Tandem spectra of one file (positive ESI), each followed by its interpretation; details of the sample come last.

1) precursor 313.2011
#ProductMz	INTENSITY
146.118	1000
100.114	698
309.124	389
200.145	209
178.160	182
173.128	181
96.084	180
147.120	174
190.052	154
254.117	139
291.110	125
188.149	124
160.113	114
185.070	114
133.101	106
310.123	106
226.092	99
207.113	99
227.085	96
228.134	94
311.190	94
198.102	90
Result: Low-mass fragments fit 146.118 C7H16NO2+, 133.101 C10H13+. tR 3.5 min.

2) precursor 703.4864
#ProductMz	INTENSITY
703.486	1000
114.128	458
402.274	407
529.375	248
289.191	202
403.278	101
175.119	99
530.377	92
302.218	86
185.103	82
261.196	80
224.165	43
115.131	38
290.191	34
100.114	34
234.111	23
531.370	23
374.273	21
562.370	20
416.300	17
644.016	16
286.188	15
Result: Assigned ions: 529.375 C30H49N4O4+, 289.191 C17H25N2O2+, 114.128 C7H16N+. Tentative composition C36H63N8O6+. tR 3.6 min.
Chance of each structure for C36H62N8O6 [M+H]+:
CCC(C)C(C(=O)NC(CCCN=C(N)N)C(=O)O)N(C)C(=O)C(CC(C)C)NC(=O)C(Cc1ccccc1)NC(=O)C(CC(C)C)N(C)C: 17%
none of these: 83%

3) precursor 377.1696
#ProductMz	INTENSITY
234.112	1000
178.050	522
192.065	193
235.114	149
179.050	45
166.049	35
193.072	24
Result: Main product ions: 234.112 C13H16NO3+, 192.065 C10H10NO3+, 179.050 C13H7O+, 178.050 C9H8NO3+. Ion C19H25N2O6+, likely [M+H]+ of C19H24N2O6; structure open. Class: Carboxylic acids and derivatives. tR 3.6 min.
Chance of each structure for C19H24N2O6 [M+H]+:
CC(C)CC(C(=O)N1CCCC1C(=O)O)N1Cc2c(O)cc(O)cc2C1=O (in silico): 18%
none of these: 82%

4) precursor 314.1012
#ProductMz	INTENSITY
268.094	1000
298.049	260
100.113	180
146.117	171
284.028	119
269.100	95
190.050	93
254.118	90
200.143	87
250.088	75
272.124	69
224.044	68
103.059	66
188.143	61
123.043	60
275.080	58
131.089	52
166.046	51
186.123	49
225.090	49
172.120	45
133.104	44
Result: Tentative composition C17H16NO5+. tR 3.6 min.

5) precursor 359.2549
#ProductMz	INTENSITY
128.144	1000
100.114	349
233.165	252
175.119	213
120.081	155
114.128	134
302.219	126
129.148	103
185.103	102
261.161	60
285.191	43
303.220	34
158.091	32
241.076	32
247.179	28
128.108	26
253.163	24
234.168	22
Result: Low-mass fragments fit 128.144 C8H18N+, 120.081 C8H10N+, 114.128 C7H16N+. tR 3.6 min.

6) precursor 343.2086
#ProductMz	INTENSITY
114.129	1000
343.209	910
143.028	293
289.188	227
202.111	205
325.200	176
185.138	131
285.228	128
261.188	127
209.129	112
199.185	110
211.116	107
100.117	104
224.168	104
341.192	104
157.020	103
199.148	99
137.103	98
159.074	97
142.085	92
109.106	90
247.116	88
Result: Tentative composition C16H32NaO6+. A better scan would help confirm this. Some main peaks are unassigned, so the spectrum may be mixed. tR 3.7 min.

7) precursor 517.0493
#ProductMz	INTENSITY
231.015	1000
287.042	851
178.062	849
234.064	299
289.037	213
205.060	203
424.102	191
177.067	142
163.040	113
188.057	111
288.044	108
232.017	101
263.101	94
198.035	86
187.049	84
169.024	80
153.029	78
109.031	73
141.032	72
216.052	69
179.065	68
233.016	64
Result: Ion C20H22ClN2O8S2+, likely [M+H]+ of C20H21ClN2O8S2; structure open. tR 3.7 min.
Chance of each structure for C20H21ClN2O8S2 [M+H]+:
COc1ccc(C2SSC34CC5(O)C(Cl)C=CC(O)C5ON3C(=O)C2NC4=O)c(O)c1OC: 41%
COc1cc(C2SSC34CC5(O)C(Cl)C=CC(O)C5ON3C(=O)C2NC4=O)cc(O)c1OC: 7%
COc1cc(OC)c(O)c(C2SSC34CC5(O)C(Cl)C=CC(O)C5ON3C(=O)C2NC4=O)c1: 6%
none of these: 46%

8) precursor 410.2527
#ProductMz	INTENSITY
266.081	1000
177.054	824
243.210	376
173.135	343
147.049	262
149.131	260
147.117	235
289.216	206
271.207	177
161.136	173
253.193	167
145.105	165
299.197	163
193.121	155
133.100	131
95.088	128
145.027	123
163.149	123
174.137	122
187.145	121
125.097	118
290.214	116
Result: Tentative composition C22H36NO6+. tR 3.7 min.

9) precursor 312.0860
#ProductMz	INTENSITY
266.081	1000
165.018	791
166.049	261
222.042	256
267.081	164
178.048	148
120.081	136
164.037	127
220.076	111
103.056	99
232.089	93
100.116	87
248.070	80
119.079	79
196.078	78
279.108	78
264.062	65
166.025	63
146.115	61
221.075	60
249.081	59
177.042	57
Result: Tentative composition C17H14NO5+. A better scan would help confirm this. tR 3.7 min.

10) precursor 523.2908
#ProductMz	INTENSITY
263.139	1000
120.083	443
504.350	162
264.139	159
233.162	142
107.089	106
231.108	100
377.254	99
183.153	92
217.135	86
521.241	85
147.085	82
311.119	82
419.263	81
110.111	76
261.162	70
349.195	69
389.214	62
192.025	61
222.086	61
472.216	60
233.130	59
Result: Tentative composition C29H39N4O5+. tR 3.8 min.
Chance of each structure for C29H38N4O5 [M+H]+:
CC(C)CC(N)C(=O)NC(Cc1ccccc1)C(=O)N1CCCC1C(=O)NC(Cc1ccccc1)C(=O)O (in silico): 4%
CCC(C)C(N)C(=O)NC(Cc1ccccc1)C(=O)N1CCCC1C(=O)NC(Cc1ccccc1)C(=O)O (in silico): 3%
CCC(C)C(NC(=O)C(N)Cc1ccccc1)C(=O)N1CCCC1C(=O)NC(Cc1ccccc1)C(=O)O (in silico): 3%
none of these: 90%

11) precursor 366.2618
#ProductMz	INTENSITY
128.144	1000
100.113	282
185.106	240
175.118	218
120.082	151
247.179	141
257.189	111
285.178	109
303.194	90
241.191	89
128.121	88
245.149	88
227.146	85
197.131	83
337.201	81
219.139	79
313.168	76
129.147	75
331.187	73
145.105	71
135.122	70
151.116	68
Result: Tentative composition C21H36NO4+. A better scan would help confirm this. tR 3.8 min.

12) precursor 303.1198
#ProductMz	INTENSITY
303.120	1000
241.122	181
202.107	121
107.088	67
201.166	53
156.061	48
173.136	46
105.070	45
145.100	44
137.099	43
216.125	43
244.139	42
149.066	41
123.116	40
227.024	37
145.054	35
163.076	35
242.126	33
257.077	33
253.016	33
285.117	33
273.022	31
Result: Tentative composition C15H20NaO5+. tR 3.9 min.

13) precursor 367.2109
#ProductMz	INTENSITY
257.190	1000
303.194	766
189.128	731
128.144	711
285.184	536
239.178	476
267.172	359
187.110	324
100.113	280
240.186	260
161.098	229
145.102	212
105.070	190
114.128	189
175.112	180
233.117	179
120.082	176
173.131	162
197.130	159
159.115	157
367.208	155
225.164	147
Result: Low-mass fragments fit 145.102 C11H13+, 128.144 C8H18N+, 114.128 C7H16N+, 105.070 C8H9+, 100.113 C6H14N+. tR 3.9 min.

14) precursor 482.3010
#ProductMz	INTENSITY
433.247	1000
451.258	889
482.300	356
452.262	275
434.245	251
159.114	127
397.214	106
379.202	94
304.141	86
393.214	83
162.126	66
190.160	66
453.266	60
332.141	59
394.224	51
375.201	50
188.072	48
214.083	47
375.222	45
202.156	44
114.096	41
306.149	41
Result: Fragment formulas: 451.258 C27H35N2O4+, 434.245 C26H32N3O3+, 433.247 C27H33N2O3+, 159.114 C7H15N2O2+. Tentative composition C28H40N3O4+. tR 4.0 min.
Chance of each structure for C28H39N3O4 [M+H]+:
Citrinadin B, CNC12CN3C(C)CCCC3CC1(O)C(C)(C)C1(C2)C(=O)Nc2c(C(=O)C3OC3(C)C)cccc21: 34%
none of these: 66%

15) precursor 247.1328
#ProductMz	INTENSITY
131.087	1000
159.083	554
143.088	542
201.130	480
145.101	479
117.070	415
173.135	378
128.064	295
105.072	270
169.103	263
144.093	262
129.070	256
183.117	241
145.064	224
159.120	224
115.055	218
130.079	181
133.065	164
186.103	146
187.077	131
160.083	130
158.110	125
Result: The ion is C15H19O3+. A better scan would help confirm this. tR 4.0 min.

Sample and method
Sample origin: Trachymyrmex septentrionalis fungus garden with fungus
Mass spectrometer: maXis
Study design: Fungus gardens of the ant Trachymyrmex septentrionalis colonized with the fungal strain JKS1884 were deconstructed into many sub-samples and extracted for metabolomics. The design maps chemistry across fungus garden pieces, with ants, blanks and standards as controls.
Strain: JKS1884
Extract: dichloromethane-methanol 2:1
Material: fungus garden
Method: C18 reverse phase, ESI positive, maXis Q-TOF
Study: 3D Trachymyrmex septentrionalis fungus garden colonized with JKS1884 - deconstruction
